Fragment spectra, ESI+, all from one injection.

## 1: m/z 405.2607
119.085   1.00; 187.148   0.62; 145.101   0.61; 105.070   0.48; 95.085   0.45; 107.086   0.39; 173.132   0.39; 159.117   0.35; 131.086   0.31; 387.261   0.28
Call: Tentative composition C22H38NaO5+. This scan alone may not settle the call. (p = 0.77). Elutes at 290 s.
Peak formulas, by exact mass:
- m/z 95.085 C7H11+
- m/z 105.070 C8H9+
- m/z 107.086 C8H11+
- m/z 119.085 C9H11+
- m/z 131.086 C10H11+
- m/z 145.101 C11H13+
- m/z 159.117 C12H15+
- m/z 173.132 C13H17+
- m/z 187.148 C14H19+

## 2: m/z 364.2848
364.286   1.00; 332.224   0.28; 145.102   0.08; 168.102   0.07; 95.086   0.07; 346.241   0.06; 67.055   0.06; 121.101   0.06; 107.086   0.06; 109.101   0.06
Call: Tentative composition C22H38NO3+. (p = 0.75). Elutes at 288 s.
Peak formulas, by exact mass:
- m/z 67.055 C5H7+
- m/z 95.086 C7H11+
- m/z 107.086 C8H11+
- m/z 109.101 C8H13+
- m/z 121.101 C9H13+
- m/z 145.102 C11H13+
- m/z 168.102 C9H14NO2+
- m/z 364.286 precursor

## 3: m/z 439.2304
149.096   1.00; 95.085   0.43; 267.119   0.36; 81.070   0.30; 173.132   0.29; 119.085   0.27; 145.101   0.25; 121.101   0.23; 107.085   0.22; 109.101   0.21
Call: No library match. Candidate ion formulas, none certain: C21H36NaO8+, score 0.10. Low-mass fragments fit 173.132 C13H17+, 149.096 C10H13O+, 145.101 C11H13+, 121.101 C9H13+, 119.085 C9H11+, 109.101 C8H13+, 107.085 C8H11+, 95.085 C7H11+, 81.070 C6H9+. Elutes at 292 s.

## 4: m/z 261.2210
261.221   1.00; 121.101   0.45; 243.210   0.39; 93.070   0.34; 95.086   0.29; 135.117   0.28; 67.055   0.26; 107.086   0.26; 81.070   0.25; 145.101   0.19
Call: A weak lead: FA 18:3, C18H30O2, [M+H-H2O]+. (p = 0.53). Elutes at 291 s.
Peak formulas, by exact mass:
- m/z 67.055 C5H7+
- m/z 81.070 C6H9+
- m/z 93.070 C7H9+
- m/z 95.086 C7H11+
- m/z 107.086 C8H11+
- m/z 121.101 C9H13+
- m/z 135.117 C10H15+
- m/z 145.101 C11H13+
- m/z 243.210 C18H27+
- m/z 261.221 precursor

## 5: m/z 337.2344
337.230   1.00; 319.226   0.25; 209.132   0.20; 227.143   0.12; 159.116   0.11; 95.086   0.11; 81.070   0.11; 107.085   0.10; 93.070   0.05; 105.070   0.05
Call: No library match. Formula: undetermined. Low-mass fragments fit 107.085 C8H11+, 105.070 C8H9+, 95.086 C7H11+, 93.070 C7H9+, 81.070 C6H9+. Elutes at 291 s.

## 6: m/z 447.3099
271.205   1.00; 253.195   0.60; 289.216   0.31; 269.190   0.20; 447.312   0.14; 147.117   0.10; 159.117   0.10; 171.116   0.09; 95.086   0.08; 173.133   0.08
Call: Ion C27H43O5+, likely [M+H]+ of C27H42O5; structure open. Likely class: Steroids and steroid derivatives. (p = 0.88). Elutes at 292 s.
Peak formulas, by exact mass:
- m/z 95.086 C7H11+
- m/z 147.117 C11H15+
- m/z 159.117 C12H15+
- m/z 171.116 C13H15+
- m/z 173.133 C13H17+
- m/z 253.195 C19H25+
- m/z 269.190 C19H25O+
- m/z 271.205 C19H27O+
- m/z 289.216 C19H29O2+
- m/z 447.312 precursor

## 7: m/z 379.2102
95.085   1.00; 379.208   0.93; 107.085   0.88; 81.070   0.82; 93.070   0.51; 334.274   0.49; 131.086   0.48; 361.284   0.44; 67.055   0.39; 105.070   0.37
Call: Tentative composition C21H31O6+. This scan alone may not settle the call. (p = 0.69). Elutes at 291 s.
Peak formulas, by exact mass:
- m/z 67.055 C5H7+
- m/z 81.070 C6H9+
- m/z 93.070 C7H9+
- m/z 95.085 C7H11+
- m/z 105.070 C8H9+
- m/z 107.085 C8H11+
- m/z 131.086 C10H11+
- m/z 379.208 precursor

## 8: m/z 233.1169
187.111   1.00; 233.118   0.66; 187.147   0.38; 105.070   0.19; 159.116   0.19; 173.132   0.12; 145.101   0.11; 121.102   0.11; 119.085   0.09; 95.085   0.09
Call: Ion C14H17O3+, likely [M+H]+ of C14H16O3; structure open. (p = 0.71). Elutes at 292 s.
Peak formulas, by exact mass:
- m/z 95.085 C7H11+
- m/z 105.070 C8H9+
- m/z 119.085 C9H11+
- m/z 121.102 C9H13+
- m/z 145.101 C11H13+
- m/z 159.116 C12H15+
- m/z 187.111 C13H15O+
- m/z 233.118 precursor

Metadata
Organism or sample type: Mus musculus
Acquired on: Q Exactive
Study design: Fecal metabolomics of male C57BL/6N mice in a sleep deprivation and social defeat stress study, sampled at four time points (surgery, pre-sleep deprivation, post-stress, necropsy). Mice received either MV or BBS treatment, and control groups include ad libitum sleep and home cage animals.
Treatment: MV
Time: pre sleep deprivation
Latitude and longitude as deposited: 42.06 N, 87.67 W
Strain: C57BL/6N
Extract: methanol-water (1:1)
Method: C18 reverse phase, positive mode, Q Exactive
Material: stool
Sleep: ad libitum
Project: ONR Primary - Stool
